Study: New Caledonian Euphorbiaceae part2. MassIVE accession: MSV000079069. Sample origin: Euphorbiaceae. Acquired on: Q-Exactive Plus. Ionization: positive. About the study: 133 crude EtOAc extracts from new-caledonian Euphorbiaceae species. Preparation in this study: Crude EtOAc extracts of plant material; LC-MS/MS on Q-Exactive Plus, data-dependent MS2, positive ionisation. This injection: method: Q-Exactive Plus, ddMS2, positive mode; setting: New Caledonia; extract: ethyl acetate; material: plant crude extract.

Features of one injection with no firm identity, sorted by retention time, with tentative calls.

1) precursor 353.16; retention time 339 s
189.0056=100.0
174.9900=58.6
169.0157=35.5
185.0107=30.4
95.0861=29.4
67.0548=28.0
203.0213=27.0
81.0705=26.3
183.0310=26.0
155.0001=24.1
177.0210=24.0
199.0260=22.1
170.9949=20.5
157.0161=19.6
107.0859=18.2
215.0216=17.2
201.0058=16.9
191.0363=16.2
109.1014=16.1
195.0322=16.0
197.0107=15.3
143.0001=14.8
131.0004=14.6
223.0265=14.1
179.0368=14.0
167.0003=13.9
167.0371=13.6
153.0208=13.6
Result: Likely metal adduct ion. Estimated probability 0.55.

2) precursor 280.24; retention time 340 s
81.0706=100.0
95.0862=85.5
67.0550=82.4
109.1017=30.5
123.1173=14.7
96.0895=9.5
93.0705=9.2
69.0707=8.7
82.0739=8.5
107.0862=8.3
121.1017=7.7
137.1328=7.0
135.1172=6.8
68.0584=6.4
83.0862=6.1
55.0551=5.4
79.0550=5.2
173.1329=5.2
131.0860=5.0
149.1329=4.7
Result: Fragments with one fitting formula: 137.1328 C10H17+, 109.1017 C8H13+, 107.0862 C8H11+, 95.0862 C7H11+, 93.0705 C7H9+, 83.0862 C6H11+, 81.0706 C6H9+, 79.0550 C6H7+, 69.0707 C5H9+, 67.0550 C5H7+, 55.0551 C4H7+. No formula scored well. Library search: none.

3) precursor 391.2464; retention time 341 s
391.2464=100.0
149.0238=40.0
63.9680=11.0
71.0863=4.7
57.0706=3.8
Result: Fragments with one fitting formula: 71.0863 C5H11+, 57.0706 C4H9+. No formula scored well. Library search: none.

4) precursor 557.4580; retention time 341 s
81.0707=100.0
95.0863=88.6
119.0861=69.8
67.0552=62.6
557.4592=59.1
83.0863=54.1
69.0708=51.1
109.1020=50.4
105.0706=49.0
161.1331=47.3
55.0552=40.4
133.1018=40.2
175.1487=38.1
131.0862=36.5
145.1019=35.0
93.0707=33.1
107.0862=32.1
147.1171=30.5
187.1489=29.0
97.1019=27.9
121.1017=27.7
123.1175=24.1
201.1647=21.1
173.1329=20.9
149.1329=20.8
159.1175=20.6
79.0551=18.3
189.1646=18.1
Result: Fragments with one fitting formula: 173.1329 C13H17+, 161.1331 C12H17+, 159.1175 C12H15+, 149.1329 C11H17+, 145.1019 C11H13+, 131.0862 C10H11+, 119.0861 C9H11+, 109.1020 C8H13+, 107.0862 C8H11+, 105.0706 C8H9+, 97.1019 C7H13+, 95.0863 C7H11+, 93.0707 C7H9+, 83.0863 C6H11+, 81.0707 C6H9+, 79.0551 C6H7+. No formula scored well. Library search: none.

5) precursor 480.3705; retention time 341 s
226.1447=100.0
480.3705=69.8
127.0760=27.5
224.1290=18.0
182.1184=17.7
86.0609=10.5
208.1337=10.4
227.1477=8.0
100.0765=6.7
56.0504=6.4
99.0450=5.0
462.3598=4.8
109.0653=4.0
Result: Fragments with one fitting formula: 127.0760 C7H11O2+, 100.0765 C5H10NO+, 99.0450 C5H7O2+, 86.0609 C4H8NO+. No formula scored well. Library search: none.

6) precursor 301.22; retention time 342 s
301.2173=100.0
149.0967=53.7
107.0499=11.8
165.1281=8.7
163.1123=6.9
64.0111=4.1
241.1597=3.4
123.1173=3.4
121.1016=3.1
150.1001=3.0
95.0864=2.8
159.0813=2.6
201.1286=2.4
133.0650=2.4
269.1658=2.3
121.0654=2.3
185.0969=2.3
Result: Fragments with one fitting formula: 95.0864 C7H11+. No formula scored well. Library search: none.

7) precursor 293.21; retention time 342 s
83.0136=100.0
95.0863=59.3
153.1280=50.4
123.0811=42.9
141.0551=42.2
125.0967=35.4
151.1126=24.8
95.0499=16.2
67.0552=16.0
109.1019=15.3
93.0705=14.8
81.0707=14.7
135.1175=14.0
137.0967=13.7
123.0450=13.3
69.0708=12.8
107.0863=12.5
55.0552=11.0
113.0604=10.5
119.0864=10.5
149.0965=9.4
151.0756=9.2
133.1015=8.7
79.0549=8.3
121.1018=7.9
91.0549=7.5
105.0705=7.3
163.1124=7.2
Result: Fragments with one fitting formula: 163.1124 C11H15O+, 153.1280 C10H17O+, 151.1126 C10H15O+, 149.0965 C10H13O+, 141.0551 C7H9O3+, 137.0967 C9H13O+, 125.0967 C8H13O+, 123.0811 C8H11O+, 113.0604 C6H9O2+, 109.1019 C8H13+, 107.0863 C8H11+, 105.0705 C8H9+, 95.0863 C7H11+, 95.0499 C6H7O+, 93.0705 C7H9+, 91.0549 C7H7+, 83.0136 C4H3O2+, 81.0707 C6H9+, 79.0549 C6H7+. No formula scored well. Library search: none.

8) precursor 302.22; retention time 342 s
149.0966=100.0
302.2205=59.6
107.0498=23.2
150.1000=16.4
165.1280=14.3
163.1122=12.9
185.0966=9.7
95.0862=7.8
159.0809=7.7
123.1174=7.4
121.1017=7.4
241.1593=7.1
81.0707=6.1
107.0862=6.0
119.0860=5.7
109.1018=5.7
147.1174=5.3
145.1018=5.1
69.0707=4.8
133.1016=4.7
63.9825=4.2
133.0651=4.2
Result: Fragments with one fitting formula: 165.1280 C11H17O+, 163.1122 C11H15O+, 149.0966 C10H13O+, 119.0860 C9H11+, 109.1018 C8H13+, 107.0862 C8H11+, 107.0498 C7H7O+, 95.0862 C7H11+, 81.0707 C6H9+. No formula scored well. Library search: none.
